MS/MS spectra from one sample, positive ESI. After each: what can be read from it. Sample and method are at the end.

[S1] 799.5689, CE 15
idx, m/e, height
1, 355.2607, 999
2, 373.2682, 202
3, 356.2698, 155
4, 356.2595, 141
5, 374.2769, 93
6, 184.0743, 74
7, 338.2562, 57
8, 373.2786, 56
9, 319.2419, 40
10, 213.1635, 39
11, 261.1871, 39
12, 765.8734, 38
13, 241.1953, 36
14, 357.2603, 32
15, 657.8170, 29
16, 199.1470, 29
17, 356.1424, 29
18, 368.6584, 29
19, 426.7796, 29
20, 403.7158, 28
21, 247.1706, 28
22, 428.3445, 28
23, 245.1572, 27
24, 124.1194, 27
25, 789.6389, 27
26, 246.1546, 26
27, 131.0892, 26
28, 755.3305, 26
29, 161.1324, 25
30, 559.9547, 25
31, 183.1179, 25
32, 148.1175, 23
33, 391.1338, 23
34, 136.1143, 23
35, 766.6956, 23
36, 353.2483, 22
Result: Ion formula C48H79O9+; adduct and structure open. This ion alone may not settle the call. tR 348 s.

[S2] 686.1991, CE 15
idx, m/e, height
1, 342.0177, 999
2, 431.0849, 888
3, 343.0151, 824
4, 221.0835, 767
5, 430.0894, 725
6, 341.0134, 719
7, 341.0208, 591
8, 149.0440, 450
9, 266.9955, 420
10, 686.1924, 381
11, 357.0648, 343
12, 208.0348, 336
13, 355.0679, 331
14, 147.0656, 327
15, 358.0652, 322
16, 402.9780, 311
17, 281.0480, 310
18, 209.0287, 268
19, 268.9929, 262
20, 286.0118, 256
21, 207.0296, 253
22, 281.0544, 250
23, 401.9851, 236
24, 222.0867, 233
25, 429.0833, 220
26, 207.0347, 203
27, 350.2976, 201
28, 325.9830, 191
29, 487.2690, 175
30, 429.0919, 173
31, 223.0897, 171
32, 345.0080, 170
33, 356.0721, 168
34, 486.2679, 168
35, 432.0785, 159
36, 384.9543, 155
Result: By mass alone: 147.0656 C6H11O4+. tR 398 s.

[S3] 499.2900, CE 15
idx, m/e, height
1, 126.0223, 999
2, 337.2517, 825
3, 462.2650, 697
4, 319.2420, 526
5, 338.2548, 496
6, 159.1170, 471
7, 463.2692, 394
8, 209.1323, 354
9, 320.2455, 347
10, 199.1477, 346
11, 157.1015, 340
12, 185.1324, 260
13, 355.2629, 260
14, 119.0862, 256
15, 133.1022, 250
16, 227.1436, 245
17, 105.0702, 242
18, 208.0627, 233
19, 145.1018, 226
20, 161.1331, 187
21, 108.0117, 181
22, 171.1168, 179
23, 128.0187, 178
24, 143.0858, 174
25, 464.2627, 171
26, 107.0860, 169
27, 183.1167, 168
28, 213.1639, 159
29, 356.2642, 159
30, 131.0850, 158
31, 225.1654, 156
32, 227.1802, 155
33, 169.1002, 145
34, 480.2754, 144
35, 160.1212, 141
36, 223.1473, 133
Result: By mass alone: 171.1168 C13H15+, 159.1170 C12H15+, 157.1015 C12H13+, 143.0858 C11H11+, 107.0860 C8H11+, 105.0702 C8H9+. tR 199 s.

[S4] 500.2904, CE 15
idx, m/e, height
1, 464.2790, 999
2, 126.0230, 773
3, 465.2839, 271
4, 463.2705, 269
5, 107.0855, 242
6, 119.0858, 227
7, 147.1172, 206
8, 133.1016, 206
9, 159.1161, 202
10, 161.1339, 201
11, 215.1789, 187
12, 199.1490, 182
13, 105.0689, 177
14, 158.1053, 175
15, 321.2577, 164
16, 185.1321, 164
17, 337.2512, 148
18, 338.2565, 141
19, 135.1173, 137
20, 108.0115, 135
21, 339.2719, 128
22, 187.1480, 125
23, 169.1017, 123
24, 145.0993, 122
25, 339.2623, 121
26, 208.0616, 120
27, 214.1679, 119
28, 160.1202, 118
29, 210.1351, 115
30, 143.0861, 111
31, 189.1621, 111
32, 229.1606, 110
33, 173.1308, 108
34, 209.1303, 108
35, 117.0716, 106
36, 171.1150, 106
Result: By mass alone: 169.1017 C13H13+, 147.1172 C11H15+, 135.1173 C10H15+, 133.1016 C10H13+, 119.0858 C9H11+, 107.0855 C8H11+. Formula candidates: C29H43NO4P+, score 0.12. tR 162 s.

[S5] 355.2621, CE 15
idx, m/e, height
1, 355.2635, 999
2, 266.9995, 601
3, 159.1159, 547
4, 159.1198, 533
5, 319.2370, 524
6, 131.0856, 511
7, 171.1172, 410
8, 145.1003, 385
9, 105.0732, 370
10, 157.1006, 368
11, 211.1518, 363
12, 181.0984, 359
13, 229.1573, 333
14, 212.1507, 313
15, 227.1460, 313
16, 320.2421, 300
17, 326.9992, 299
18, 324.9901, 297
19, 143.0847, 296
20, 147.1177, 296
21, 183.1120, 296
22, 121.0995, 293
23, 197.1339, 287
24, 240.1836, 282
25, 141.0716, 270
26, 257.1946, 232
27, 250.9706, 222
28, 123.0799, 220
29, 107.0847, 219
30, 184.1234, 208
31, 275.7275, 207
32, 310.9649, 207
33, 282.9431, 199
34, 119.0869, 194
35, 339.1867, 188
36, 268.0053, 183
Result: Ion formula probably C24H35O2+. Some main peaks are unassigned, so the spectrum may be mixed. tR 233 s.

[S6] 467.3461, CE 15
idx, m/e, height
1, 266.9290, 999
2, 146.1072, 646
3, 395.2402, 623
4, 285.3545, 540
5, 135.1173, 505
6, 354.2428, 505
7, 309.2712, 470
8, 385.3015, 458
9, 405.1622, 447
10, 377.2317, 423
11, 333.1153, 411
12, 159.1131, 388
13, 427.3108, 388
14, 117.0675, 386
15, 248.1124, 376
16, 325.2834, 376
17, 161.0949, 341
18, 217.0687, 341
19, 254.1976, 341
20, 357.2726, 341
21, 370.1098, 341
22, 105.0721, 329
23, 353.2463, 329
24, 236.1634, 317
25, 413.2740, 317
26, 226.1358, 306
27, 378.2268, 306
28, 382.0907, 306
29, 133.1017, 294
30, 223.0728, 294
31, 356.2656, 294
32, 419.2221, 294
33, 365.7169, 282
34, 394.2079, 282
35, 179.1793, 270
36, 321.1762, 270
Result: Ion formula C26H47N2O5+; adduct and structure open. This ion alone may not settle the call. Some main peaks are unassigned, so the spectrum may be mixed. tR 356 s.

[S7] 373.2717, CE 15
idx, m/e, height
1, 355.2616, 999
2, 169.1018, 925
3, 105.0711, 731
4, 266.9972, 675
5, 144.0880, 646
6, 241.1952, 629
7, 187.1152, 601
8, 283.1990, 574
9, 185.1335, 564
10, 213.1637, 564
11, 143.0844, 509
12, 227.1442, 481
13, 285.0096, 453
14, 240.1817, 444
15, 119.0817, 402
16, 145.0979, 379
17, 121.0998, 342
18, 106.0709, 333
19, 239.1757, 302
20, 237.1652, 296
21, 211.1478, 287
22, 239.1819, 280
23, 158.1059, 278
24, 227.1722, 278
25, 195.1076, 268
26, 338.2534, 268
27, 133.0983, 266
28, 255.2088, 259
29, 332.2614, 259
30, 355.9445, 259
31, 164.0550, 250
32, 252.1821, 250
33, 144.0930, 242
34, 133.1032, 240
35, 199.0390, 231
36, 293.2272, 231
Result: Ion formula probably C24H37O3+. This ion alone may not settle the call. Some main peaks are unassigned, so the spectrum may be mixed. tR 446 s.

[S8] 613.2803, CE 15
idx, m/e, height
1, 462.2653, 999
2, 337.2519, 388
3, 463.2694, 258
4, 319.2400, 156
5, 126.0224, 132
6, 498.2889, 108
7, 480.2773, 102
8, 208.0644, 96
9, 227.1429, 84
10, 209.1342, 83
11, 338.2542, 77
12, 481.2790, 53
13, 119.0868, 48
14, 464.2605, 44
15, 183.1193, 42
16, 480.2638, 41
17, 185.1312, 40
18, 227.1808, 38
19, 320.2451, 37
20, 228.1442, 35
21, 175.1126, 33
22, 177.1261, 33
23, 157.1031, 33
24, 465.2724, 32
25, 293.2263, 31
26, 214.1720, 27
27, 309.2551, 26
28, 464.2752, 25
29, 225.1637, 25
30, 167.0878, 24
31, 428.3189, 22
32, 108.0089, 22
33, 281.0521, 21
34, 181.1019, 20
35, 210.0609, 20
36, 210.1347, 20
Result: Tentatively 3-Sulfocholyltaurine, CC(CCC(=O)NCCS(=O)(=O)O)C1CCC2C3C(O)CC4CC(OS(=O)(=O)O)CCC4(C)C3CC(O)C12C or a related isomer (C26H45NO10S2, [M+NH4]+). (p = 0.52). tR 402 s.
Peak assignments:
126.0224: C2H8NO3S+
183.1193: C11H19S+
208.0644: C7H14NO4S+
227.1429: C16H19O+
480.2638: C22H42NO8S+ (loss of C4H7NO2S)
Candidates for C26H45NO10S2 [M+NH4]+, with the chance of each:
3-Sulfocholyltaurine, CC(CCC(=O)NCCS(=O)(=O)O)C1CCC2C3C(O)CC4CC(OS(=O)(=O)O)CCC4(C)C3CC(O)C12C (0.28)
CC(CCC(=O)NCCS(=O)(=O)O)C1CCC2C3C(OS(=O)(=O)O)CC4CC(O)CCC4(C)C3CC(O)C12C (0.14)
CC(CCC(=O)NCCS(=O)(=O)O)C1CCC2C3C(O)CC4CC(O)CCC4(C)C3CC(OS(=O)(=O)O)C12C (in silico) (0.03)
none of these (0.55)

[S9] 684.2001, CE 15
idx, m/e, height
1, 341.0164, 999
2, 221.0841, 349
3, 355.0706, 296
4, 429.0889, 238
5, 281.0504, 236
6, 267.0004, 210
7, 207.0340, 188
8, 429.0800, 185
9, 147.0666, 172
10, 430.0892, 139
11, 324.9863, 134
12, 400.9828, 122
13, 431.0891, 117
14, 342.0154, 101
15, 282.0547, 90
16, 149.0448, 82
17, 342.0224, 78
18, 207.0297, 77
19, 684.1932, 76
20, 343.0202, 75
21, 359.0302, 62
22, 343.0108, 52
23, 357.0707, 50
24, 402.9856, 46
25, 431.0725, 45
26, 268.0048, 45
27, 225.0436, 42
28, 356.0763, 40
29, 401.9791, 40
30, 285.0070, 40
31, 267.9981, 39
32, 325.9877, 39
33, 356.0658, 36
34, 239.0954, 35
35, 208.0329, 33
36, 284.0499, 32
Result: By mass alone: 149.0448 C5H9O5+, 147.0666 C7H7N4+. tR 255 s.

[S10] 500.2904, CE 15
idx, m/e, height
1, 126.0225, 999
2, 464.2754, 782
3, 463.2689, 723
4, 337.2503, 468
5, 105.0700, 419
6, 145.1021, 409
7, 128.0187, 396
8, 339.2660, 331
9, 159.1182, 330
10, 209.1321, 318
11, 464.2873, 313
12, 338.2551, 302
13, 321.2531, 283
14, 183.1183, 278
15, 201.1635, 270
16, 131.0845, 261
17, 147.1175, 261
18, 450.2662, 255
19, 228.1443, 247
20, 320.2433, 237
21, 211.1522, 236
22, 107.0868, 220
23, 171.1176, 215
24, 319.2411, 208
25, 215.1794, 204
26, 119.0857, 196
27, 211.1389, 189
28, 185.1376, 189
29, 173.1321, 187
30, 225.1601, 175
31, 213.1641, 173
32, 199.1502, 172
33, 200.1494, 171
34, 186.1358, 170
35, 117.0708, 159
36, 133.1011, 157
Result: By mass alone: 173.1321 C13H17+, 133.1011 C10H13+, 119.0857 C9H11+, 105.0700 C8H9+. tR 182 s.

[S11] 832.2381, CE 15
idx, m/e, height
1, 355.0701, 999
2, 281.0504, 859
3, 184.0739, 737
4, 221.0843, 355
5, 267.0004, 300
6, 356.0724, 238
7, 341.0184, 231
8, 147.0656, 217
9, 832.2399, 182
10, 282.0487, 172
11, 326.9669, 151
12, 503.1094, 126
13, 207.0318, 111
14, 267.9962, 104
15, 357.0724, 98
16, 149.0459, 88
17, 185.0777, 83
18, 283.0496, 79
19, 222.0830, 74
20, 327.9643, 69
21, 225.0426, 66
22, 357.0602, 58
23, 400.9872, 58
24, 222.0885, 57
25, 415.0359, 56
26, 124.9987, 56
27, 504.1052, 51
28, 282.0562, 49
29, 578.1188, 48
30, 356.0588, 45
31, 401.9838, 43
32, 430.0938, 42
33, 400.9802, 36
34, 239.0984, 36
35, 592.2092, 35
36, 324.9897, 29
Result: By mass alone: 149.0459 C6H5N4O+, 147.0656 C6H11O4+. tR 188 s.

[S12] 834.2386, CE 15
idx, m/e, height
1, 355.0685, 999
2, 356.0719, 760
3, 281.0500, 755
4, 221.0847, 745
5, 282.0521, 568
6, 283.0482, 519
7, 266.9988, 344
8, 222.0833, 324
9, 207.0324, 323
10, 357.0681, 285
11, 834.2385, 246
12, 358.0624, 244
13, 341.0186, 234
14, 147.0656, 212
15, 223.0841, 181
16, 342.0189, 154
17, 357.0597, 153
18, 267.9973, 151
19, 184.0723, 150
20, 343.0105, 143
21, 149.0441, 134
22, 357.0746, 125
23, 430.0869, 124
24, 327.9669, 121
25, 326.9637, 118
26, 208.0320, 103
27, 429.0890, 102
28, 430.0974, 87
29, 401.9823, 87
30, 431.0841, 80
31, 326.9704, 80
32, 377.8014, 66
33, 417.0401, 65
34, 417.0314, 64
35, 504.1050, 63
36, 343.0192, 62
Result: By mass alone: 147.0656 C6H11O4+. tR 266 s.

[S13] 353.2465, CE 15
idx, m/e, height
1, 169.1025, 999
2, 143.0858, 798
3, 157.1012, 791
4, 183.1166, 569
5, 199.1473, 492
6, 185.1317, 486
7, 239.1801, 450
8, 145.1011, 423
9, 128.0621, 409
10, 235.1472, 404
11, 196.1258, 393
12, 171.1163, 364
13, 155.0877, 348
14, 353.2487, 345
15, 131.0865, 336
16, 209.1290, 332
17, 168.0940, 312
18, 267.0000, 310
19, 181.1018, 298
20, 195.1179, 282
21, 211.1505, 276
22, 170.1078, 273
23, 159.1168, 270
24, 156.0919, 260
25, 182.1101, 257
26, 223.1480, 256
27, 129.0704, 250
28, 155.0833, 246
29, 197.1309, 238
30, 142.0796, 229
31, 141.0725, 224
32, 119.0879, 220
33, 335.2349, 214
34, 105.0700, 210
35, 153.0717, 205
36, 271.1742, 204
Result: Ion formula C24H33O2+; adduct and structure open. tR 303 s.

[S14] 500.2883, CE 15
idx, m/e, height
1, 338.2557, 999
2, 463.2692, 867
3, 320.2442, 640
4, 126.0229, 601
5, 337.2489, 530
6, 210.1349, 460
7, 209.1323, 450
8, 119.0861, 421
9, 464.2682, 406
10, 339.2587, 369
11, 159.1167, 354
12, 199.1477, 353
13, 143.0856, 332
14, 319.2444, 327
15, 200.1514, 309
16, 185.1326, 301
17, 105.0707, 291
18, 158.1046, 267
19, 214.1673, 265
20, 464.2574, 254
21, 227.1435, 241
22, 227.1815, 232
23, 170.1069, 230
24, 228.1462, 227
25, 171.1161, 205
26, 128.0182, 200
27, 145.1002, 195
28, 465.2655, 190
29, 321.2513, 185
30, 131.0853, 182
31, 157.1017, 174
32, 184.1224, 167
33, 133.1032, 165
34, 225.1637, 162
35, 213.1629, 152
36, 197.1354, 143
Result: Losses from the precursor: 2 H2O to 464.2682. By mass alone: 159.1167 C12H15+, 143.0856 C11H11+, 131.0853 C10H11+. tR 249 s.

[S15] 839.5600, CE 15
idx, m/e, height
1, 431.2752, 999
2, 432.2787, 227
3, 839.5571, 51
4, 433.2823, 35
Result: Ion formula C48H80NaO10+; adduct and structure open. tR 355 s.

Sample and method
MS platform: Waters SYNAPT G2-S
